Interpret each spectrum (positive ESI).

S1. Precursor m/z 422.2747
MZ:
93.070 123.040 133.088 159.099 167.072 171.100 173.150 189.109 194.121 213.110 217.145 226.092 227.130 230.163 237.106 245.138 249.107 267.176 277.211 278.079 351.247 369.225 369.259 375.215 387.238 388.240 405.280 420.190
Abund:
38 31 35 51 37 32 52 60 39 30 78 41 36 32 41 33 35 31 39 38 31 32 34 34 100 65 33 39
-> The ion is C20H40NO8+. This scan alone may not settle the call. Much of the strong signal is not assigned to this ion. Observed at 4.3 min.

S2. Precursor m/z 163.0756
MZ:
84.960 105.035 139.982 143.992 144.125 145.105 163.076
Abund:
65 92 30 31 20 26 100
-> The ion is C10H11O2+. This scan alone may not settle the call. Much of the strong signal is not assigned to this ion. Observed at 4.0 min.

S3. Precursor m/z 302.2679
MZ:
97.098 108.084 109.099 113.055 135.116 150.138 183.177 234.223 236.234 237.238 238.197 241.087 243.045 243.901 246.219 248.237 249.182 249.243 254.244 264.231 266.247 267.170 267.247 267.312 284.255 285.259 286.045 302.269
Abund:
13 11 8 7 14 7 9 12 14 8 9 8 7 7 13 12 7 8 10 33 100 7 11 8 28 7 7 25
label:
- - - - [C10H15+ loss of C7H21NO3] - - [C16H28N+ loss of CH8O3] - - - - - - - [C17H30N+ loss of 3 H2O] - - - - [C17H32NO+ loss of 2 H2O] - - - - - - [C17H36NO3+ precursor]
-> Ion formula probably C17H36NO3+. This scan alone may not settle the call. Observed at 4.7 min.

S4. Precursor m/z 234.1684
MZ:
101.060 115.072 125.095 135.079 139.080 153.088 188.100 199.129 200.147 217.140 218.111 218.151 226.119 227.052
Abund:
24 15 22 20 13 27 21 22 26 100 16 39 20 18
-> The ion is C11H24NO4+. This scan alone may not settle the call. Observed at 4.5 min.

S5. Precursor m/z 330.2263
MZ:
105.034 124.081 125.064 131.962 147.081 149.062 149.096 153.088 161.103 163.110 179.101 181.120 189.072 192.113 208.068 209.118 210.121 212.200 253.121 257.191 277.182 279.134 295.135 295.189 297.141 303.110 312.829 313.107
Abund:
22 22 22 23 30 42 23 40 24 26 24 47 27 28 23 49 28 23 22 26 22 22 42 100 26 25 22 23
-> Ion formula probably C17H32NO5+. This scan alone may not settle the call. Much of the strong signal is not assigned to this ion. Observed at 4.0 min.

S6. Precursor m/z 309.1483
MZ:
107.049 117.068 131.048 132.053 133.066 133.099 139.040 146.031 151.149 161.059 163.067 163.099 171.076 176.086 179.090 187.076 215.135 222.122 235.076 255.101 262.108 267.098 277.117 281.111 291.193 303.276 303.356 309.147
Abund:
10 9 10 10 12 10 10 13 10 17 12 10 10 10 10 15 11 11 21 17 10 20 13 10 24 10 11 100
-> Ion formula probably C20H21O3+. This scan alone may not settle the call. Observed at 4.9 min.

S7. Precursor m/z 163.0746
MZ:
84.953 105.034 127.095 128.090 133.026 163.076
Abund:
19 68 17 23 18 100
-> Ion formula probably C10H11O2+. Observed at 4.1 min.

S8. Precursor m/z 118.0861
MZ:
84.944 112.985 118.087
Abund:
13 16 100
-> Ion formula probably C5H12NO2+. This scan alone may not settle the call. Observed at 4.0 min.

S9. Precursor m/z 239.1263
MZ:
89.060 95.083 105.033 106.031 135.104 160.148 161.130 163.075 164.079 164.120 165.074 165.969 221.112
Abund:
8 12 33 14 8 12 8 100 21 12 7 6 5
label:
[C4H9O2+ loss of C9H10O2] - [C7H5O+ loss of C6H14O3] - - - - [C10H11O2+ loss of C3H8O2] - - - - -
-> C13H19O4+; most likely C13H18O4 as [M+H]+. No structure assigned. Class: Benzene and substituted derivatives. This scan alone may not settle the call. Observed at 4.1 min.
Possible structures for C13H18O4 [M+H]+ (probability): 1-(2-hydroxypropoxy)propan-2-yl benzoate, CC(O)COCC(C)OC(=O)c1ccccc1, p=0.30; 3-(3-hydroxypropoxy)propyl benzoate, O=C(OCCCOCCCO)c1ccccc1, p=0.11; 2-(2-hydroxypropoxy)propyl benzoate, CC(O)COC(C)COC(=O)c1ccccc1, p=0.05; 1-(1-hydroxypropan-2-yloxy)propan-2-yl benzoate, CC(CO)OCC(C)OC(=O)c1ccccc1, p=0.05; 2-(1-hydroxypropan-2-yloxy)propyl benzoate, CC(CO)OC(C)COC(=O)c1ccccc1, p=0.03; something else, p=0.46

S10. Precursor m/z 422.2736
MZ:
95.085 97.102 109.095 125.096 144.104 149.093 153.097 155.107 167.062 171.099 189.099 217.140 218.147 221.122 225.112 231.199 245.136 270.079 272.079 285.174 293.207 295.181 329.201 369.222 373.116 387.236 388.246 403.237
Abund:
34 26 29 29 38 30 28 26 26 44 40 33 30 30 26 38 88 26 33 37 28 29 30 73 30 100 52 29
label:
[C7H11+] [C7H13+] - [C8H13O+] - - - [C9H15O2+] - [C10H13F2+] - - - - - - - - - - [C19H27F2+ loss of C2H11NO5] - - [C21H31F2O3+ loss of 2 H2O + NH3] - [C21H33F2O4+ loss of H2O + NH3] [C20H35FNO5+ loss of CH3F] -
-> Ion formula probably C21H38F2NO5+. This scan alone may not settle the call. Observed at 4.3 min.

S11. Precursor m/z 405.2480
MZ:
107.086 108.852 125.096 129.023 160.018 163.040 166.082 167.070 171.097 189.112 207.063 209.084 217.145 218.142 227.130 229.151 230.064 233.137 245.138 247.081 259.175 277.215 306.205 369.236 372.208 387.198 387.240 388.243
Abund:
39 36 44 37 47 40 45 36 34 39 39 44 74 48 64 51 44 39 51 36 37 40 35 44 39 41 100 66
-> Ion formula probably C21H35F2O5+. This scan alone may not settle the call. Observed at 4.3 min.

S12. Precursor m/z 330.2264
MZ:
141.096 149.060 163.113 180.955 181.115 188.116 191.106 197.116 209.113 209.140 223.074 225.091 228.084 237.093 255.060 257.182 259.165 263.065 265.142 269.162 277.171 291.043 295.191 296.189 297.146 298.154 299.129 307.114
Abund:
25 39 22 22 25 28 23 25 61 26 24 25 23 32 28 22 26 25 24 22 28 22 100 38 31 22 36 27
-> Ion formula probably C17H32NO5+. Much of the strong signal is not assigned to this ion. Observed at 3.9 min.

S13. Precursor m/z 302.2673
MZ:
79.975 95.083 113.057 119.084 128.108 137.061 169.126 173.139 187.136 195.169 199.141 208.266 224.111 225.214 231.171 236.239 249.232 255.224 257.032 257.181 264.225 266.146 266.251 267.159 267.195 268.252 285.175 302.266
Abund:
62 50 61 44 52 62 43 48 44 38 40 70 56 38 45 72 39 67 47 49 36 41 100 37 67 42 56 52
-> Ion formula probably C17H36NO3+. This scan alone may not settle the call. Much of the strong signal is not assigned to this ion. Observed at 4.7 min.

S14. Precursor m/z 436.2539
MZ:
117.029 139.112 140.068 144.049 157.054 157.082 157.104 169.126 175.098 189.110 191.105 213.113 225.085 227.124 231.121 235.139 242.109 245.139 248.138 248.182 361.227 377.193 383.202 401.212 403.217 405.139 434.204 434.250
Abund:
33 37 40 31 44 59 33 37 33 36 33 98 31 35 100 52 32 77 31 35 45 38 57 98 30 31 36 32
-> The ion is C20H38NO9+. This scan alone may not settle the call. Observed at 4.2 min.

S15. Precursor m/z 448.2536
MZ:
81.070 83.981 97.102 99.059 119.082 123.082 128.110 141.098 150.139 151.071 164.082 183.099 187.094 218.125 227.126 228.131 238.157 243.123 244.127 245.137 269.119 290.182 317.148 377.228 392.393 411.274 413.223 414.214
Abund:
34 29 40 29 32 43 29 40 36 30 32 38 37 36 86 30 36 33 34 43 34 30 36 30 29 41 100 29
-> Small ions: 97.102 C7H13+, 81.070 C6H9+. Observed at 4.2 min.

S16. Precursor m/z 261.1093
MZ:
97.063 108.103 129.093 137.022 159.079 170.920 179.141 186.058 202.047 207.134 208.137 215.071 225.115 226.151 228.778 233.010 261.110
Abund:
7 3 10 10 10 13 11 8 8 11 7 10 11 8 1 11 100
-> Ion formula probably C13H18NaO4+. This scan alone may not settle the call. Observed at 4.1 min.

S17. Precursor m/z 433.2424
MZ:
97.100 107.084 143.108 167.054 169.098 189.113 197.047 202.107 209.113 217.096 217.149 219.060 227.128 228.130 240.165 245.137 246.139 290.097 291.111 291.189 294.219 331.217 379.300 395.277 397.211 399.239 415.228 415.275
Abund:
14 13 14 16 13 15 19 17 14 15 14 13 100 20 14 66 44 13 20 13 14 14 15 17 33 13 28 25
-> Ion formula probably C21H37O9+. This scan alone may not settle the call. Much of the strong signal is not assigned to this ion. Observed at 4.4 min.

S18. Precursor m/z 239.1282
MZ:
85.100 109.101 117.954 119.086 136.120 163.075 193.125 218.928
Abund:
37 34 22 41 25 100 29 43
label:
[C6H13+ loss of C7H6O4] [C8H13+ loss of C5H6O4] - [C9H11+ loss of C4H8O4] - [C10H11O2+ loss of C3H8O2] - -
-> Ion formula probably C13H19O4+. Observed at 4.8 min.
Possible structures for C13H18O4 [M+H]+ (probability): CC(=O)CCC1(C)C(=O)C2OC2C(=O)C1(C)C, p=0.13; something else, p=0.87

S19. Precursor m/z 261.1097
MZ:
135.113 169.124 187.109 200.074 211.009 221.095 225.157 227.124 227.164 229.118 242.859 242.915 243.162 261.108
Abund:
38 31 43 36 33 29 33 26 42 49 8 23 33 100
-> Ion formula probably C13H18NaO4+. This ion alone may not settle the call. Observed at 4.8 min.

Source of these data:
Source: Homo sapiens
Acquired on: maXis
Run details: treatment: personal products resumed; time: week 8; method: C18 positive ESI, maXis Q-TOF; clinical group: healthy; material: skin swab, Foot
Project: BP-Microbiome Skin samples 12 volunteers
